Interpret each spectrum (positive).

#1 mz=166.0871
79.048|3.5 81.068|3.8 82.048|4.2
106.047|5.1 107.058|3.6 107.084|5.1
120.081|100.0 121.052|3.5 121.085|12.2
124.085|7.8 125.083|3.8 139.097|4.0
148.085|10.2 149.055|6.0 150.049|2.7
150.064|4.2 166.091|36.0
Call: Tentatively Phenylalanine, NC(Cc1ccccc1)C(=O)O (C9H11NO2, [M+H]+). A better scan would help confirm this. (p = 0.53). tR 8.7 min.
Candidates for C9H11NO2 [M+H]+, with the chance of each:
Phenylalanine, NC(Cc1ccccc1)C(=O)O: 53%
something else: 47%

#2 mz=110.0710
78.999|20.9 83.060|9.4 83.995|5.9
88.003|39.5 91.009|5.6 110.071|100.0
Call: Precursor loses HCN to 83.060. Likely formula C5H7N3 ([M+H]+, ion C5H8N3+). tR 8.7 min.

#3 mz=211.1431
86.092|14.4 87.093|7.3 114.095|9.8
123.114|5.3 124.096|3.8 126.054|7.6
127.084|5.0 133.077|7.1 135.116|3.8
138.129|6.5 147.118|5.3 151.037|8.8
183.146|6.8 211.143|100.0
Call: Fragments: 135.116 C10H15+, 126.054 C6H8NO2+. Tentative composition C11H19N2O2+. tR 8.8 min.

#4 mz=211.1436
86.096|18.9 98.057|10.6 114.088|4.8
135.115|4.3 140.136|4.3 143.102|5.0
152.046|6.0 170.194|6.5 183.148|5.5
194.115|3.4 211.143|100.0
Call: Precursor loses NH3 to 194.115, CO to 183.148. Peaks explained: 194.115 C11H16NO2+, 183.148 C10H19N2O+, 86.096 C5H12N+. [M+H]+ of C11H18N2O2; a weak lead is Cyclo(proline-leucine), CC(C)CC1NC(=O)C2CCCN2C1=O or something close to it. tR 8.8 min.

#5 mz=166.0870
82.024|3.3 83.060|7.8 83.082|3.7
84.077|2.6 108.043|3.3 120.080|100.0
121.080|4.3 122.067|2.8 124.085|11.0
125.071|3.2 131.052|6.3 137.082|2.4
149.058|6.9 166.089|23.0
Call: [M+H]+ of C9H11NO2, probably Phenylalanine, NC(Cc1ccccc1)C(=O)O. Likely class: Carboxylic acids and derivatives. A better scan would help confirm this. (p = 0.83). tR 9.2 min.
Candidates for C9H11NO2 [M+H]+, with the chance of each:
Phenylalanine, NC(Cc1ccccc1)C(=O)O: 83%
something else: 17%

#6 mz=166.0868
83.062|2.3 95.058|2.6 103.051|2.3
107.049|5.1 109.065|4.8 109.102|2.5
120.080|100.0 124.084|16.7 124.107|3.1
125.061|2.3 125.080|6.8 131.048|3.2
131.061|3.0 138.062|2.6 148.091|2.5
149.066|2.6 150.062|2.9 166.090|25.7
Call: [M+H]+ of C9H11NO2, probably Phenylalanine, NC(Cc1ccccc1)C(=O)O. Likely class: Carboxylic acids and derivatives. (p = 0.88). tR 9.2 min.
Candidates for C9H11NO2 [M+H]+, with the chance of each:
Phenylalanine, NC(Cc1ccccc1)C(=O)O: 88%
something else: 12%

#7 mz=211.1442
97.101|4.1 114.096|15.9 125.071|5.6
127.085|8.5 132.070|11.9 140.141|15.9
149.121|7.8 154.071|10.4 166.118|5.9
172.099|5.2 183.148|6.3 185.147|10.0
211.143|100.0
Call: Precursor loses CO to 183.148. Fragment formulas: 183.148 C10H19N2O+, 127.085 C6H11N2O+, 125.071 C6H9N2O+, 97.101 C7H13+. Tentative composition C11H19N2O2+. tR 9.3 min.

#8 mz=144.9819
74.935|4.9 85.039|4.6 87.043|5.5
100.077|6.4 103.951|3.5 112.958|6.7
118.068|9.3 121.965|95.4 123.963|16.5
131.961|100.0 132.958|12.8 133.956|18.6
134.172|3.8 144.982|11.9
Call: Likely inorganic or metal-containing ion. (p = 0.80). tR 9.3 min.

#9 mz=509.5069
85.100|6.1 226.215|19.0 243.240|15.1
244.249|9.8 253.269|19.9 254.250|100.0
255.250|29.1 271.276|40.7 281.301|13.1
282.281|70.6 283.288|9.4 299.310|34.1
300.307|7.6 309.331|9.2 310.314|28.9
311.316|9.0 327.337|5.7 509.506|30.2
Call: Composition C32H65N2O2+; not identified further. A better scan would help confirm this. tR 9.3 min.

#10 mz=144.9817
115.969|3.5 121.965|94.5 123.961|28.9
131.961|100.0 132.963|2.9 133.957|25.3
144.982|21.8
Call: Likely inorganic or metal-containing ion. (p = 0.80). tR 9.3 min.

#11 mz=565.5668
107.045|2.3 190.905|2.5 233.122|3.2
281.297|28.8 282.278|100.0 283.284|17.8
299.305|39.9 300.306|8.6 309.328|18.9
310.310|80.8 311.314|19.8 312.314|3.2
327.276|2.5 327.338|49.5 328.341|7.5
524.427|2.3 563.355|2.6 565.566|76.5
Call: Fragment formulas: 327.338 C20H43N2O+, 310.310 C20H40NO+, 282.278 C18H36NO+. Likely N-[2-(hexadecanoylamino)ethyl]octadecanamide, CCCCCCCCCCCCCCCCCC(=O)NCCNC(=O)CCCCCCCCCCCCCCC or a close isomer (C36H72N2O2, [M+H]+). (p = 0.72). tR 9.5 min.
Candidates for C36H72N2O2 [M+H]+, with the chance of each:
N-[2-(hexadecanoylamino)ethyl]octadecanamide, CCCCCCCCCCCCCCCCCC(=O)NCCNC(=O)CCCCCCCCCCCCCCC: 72%
something else: 28%

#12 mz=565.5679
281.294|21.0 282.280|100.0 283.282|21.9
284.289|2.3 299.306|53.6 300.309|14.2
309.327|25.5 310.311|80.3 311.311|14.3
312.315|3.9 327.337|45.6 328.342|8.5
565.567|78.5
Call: Composition C36H73N2O2+; not identified further. Likely class: Fatty Acyls. (p = 1.00). tR 9.5 min.

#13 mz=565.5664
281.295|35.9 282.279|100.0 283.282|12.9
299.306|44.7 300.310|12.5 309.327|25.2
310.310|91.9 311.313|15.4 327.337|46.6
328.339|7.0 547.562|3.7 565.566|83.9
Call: Fragments: 310.310 C20H40NO+, 282.279 C18H36NO+. Likely N-[2-(hexadecanoylamino)ethyl]octadecanamide, CCCCCCCCCCCCCCCCCC(=O)NCCNC(=O)CCCCCCCCCCCCCCC or a close isomer (C36H72N2O2, [M+H]+). Likely class: Fatty Acyls. (p = 0.73). tR 9.6 min.
Candidates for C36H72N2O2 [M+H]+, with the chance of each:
N-[2-(hexadecanoylamino)ethyl]octadecanamide, CCCCCCCCCCCCCCCCCC(=O)NCCNC(=O)CCCCCCCCCCCCCCC: 73%
something else: 27%

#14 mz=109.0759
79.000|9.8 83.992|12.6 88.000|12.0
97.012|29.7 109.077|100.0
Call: Likely formula C6H8N2 ([M+H]+, ion C6H9N2+). tR 9.7 min.

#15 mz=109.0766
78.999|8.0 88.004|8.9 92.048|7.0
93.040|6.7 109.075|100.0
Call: Likely formula C6H8N2 ([M+H]+, ion C6H9N2+). tR 9.7 min.

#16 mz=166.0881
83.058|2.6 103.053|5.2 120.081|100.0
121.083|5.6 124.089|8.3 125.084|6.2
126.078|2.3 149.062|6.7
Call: Tentative composition C6H16NO2S+. A better scan would help confirm this. tR 9.8 min.

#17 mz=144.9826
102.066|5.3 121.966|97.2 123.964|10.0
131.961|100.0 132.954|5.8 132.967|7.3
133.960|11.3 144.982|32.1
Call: Likely inorganic or metal-containing ion. (p = 0.80). tR 9.9 min.

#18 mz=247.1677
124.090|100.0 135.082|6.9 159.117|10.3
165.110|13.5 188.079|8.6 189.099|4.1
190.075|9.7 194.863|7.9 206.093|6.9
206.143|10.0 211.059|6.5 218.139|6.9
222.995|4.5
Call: Tentative composition C12H19N6+. A better scan would help confirm this. Much of the strong signal is not assigned to this ion. tR 9.9 min.

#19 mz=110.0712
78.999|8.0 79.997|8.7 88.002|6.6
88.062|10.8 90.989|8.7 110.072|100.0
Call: Likely formula C5H7N3 ([M+H]+, ion C5H8N3+). tR 9.9 min.

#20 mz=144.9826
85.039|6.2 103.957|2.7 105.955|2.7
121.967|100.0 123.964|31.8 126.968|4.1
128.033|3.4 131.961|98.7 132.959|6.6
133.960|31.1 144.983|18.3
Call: Likely inorganic or metal-containing ion. (p = 0.80). tR 9.9 min.

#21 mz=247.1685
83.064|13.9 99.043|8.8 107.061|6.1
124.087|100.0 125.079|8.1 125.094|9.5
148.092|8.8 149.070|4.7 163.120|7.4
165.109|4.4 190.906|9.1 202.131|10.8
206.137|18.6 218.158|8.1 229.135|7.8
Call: Tentative composition C12H19N6+. A better scan would help confirm this. (p = 0.86). tR 9.9 min.

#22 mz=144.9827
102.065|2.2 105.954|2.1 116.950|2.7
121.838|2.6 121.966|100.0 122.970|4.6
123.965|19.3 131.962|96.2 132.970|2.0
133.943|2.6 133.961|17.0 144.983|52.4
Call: Likely inorganic or metal-containing ion. (p = 0.80). tR 9.9 min.

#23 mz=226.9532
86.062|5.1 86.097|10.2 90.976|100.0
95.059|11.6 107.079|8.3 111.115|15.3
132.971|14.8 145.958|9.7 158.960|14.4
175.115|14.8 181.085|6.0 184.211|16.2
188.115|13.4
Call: Probably not a sample metabolite as such: salt cluster ion, C3HO4F3Na3+. A better scan would help confirm this. (p = 0.95). tR 9.9 min.

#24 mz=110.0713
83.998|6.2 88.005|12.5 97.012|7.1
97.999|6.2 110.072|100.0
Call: Likely formula C5H7N3 ([M+H]+, ion C5H8N3+). tR 9.9 min.

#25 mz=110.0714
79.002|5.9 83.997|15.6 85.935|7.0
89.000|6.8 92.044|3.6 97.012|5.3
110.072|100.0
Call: Composition C5H8N3+; not identified further. A better scan would help confirm this. tR 9.9 min.

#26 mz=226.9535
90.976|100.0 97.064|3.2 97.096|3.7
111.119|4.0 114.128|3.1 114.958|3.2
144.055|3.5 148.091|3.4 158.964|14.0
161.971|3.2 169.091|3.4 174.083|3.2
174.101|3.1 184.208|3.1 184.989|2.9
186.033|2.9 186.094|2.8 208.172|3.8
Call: Probably not a sample metabolite as such: salt cluster ion, C3HO4F3Na3+. A better scan would help confirm this. (p = 0.93). tR 10.0 min.

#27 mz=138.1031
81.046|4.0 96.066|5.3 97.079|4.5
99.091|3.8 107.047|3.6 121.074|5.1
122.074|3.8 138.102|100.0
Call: Composition C7H12N3+; not identified further. A better scan would help confirm this. tR 10.0 min.

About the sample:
Study organism: Homo sapiens
MS platform: maXis
Preparation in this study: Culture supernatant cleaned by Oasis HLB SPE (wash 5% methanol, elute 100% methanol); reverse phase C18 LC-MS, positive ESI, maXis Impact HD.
Sample metadata: strain: Lactobacillus jensenii 269-3; method: C18 reverse phase, positive ESI, maXis Impact HD; medium: reinforced clostridial medium; extract: SPE, 100% methanol elution; material: culture supernatant; setting: aerobic
Study: HMP cultures full set
MassIVE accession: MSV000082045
